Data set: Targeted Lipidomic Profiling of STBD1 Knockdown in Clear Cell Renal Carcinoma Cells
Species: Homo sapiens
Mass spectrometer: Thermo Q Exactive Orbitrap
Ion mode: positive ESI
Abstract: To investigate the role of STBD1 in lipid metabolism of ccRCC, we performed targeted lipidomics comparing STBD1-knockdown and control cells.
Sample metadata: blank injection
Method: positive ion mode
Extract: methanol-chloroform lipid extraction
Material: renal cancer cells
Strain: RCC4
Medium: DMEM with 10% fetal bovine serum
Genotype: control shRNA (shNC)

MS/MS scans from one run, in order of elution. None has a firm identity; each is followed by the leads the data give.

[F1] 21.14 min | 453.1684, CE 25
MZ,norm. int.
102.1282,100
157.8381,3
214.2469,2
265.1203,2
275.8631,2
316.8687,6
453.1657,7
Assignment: Tentative composition C24H30KO6+. This ion alone may not settle the call. Some main peaks are unassigned, so the spectrum may be mixed. The spectrum may be mixed.

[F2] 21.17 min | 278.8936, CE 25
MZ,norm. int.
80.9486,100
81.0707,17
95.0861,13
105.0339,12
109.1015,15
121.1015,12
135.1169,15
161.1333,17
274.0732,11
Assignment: Not annotated. The spectrum may be mixed.

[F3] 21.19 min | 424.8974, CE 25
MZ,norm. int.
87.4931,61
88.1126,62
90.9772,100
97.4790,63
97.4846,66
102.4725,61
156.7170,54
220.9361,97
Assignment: Likely inorganic or metal-containing ion. This scan alone may not settle the call. Estimated probability 0.78. The spectrum may be mixed.

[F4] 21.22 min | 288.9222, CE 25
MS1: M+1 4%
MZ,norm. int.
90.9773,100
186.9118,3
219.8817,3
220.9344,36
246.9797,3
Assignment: Likely inorganic or metal-containing ion. Estimated probability 0.65.

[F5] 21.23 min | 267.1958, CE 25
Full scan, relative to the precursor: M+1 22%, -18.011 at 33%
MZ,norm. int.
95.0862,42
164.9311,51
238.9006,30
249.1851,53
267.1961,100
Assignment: Tentative composition C16H27O3+.

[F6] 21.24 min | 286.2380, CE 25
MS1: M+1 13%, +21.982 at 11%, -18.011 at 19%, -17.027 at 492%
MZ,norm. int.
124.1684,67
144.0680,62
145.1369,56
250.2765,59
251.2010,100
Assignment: Tentative composition C16H32NO3+. Some main peaks are unassigned, so the spectrum may be mixed.

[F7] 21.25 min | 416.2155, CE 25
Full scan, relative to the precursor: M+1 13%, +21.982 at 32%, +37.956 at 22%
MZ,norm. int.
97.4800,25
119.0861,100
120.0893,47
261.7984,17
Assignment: Tentative composition C24H31O6+. What was isolated is the M+1 isotope of that ion. Estimated probability 0.84.

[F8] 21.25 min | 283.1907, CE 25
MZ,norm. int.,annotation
81.0705,45,C6H9+
89.0601,100,
95.0862,45,C7H11+
133.0862,49,
265.1780,29,
265.2187,27,
Assignment: Tentative composition C16H27O4+. Estimated probability 0.71. The spectrum may be mixed.

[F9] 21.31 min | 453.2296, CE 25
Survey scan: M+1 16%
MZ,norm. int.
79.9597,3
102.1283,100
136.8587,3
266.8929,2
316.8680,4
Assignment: Small ions: 102.1283 C6H16N+.

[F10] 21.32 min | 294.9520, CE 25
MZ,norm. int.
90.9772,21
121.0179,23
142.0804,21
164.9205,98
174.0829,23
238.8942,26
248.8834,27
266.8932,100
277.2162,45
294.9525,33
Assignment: Likely inorganic or metal-containing ion. Estimated probability 0.80. The spectrum may be mixed.

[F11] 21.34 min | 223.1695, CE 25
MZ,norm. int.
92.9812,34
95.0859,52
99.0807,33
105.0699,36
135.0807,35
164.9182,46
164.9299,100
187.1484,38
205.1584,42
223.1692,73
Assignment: Ion C14H23O2+, likely [M+H]+ of C14H22O2; structure open. The spectrum may be mixed.

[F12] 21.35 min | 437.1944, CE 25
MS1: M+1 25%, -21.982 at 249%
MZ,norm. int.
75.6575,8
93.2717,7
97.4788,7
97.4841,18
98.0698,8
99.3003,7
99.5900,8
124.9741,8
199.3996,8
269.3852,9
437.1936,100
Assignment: Tentative composition C24H30NaO6+. This ion alone may not settle the call.

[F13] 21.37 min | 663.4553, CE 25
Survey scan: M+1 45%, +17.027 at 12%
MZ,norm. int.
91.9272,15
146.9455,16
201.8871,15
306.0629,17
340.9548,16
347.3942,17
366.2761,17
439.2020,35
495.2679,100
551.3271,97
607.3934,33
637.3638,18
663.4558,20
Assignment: Composition C42H64O4P+; not identified further. This scan alone may not settle the call.

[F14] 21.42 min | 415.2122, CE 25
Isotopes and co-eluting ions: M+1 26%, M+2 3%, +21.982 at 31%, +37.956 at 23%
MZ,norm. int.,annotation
83.3481,3,
93.2290,4,
97.4815,8,
97.4870,3,
97.7331,3,
102.3826,3,
102.4950,3,
117.8502,4,
119.0859,100,C9H11+
153.4976,3,
271.2947,4,
Assignment: Tentative composition C24H31O6+. Estimated probability 0.59.
Candidates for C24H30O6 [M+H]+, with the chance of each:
  Dimethyldibenzylidene sorbitol, Cc1ccc(C2OC3COC(c4ccc(C)c(C)c4)OC3C(C(O)CO)O2)cc1C: 26%
  CCc1ccc(C2OC3COC(c4ccc(CC)cc4)OC3C(C(O)CO)O2)cc1: 4%
  other: 70%

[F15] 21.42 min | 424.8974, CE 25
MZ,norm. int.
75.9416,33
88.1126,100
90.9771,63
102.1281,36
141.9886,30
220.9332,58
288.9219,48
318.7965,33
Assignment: Likely inorganic or metal-containing ion. Estimated probability 0.80. The spectrum may be mixed.

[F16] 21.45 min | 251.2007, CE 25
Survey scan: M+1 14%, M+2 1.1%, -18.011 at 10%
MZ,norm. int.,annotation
79.0546,8,C6H7+
81.0704,21,C6H9+
85.0658,11,C5H9O+
85.1019,10,C6H13+
88.9224,10,
93.0703,13,C7H9+
95.0861,20,C7H11+
97.0650,11,C6H9O+
107.0853,11,C8H11+
109.0655,8,C7H9O+
109.1012,9,C8H13+
111.0808,10,C7H11O+
113.0960,11,C7H13O+
119.0857,17,C9H11+
121.1014,23,C9H13+
127.1116,11,C8H15O+
133.1012,18,C10H13+
135.1174,14,C10H15+
147.1161,13,
149.0964,12,C10H13O+
167.1426,10,
191.1797,9,C14H23+ (C2H4O2 lost)
215.1789,29,
223.9778,24,
233.1900,28,
241.9872,68,
251.2010,100,precursor
Assignment: Composition C16H27O2+; not identified further. Estimated probability 0.91.
